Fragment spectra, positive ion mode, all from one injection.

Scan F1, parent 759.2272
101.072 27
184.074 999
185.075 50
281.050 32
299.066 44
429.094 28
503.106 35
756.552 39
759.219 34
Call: Ranked ion formulas (unconfirmed): C32H43N2O17S+ (82% of fragment height). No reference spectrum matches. Retention time: 6.4 min.

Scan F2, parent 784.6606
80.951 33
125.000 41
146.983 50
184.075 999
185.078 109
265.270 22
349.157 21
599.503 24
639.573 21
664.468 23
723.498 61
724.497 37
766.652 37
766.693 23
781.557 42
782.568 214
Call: No formula scored well. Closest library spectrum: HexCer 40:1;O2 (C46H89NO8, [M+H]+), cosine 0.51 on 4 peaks; too weak to name it. Retention time: 6.6 min.

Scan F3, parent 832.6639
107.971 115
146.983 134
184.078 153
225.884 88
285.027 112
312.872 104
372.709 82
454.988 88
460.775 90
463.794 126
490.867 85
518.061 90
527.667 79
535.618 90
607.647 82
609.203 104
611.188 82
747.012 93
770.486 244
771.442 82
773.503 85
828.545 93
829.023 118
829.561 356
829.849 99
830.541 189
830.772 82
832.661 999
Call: Ion formula probably C48H91NNaO8+. Another ion of the same compound would help confirm this. Some main peaks are unassigned, so the spectrum may be mixed. Retention time: 6.7 min.

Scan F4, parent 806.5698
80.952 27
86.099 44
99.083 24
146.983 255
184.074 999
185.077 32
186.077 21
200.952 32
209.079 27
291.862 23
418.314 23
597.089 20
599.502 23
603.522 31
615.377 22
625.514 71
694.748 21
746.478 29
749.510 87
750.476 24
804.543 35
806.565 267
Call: C46H81NO8P+; most likely C46H80NO8P as [M+H]+. No structure assigned. Class: Glycerophospholipids. (p = 0.85). Retention time: 7.4 min.
Fragment ions: 146.983 C4H4O4P+; 749.510 C43H74O8P+ (C3H7N lost); 806.565 C46H81NO8P+ (precursor)

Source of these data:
Species: Homo sapiens
Acquired on: maXis
Dataset: DrugMetabolism
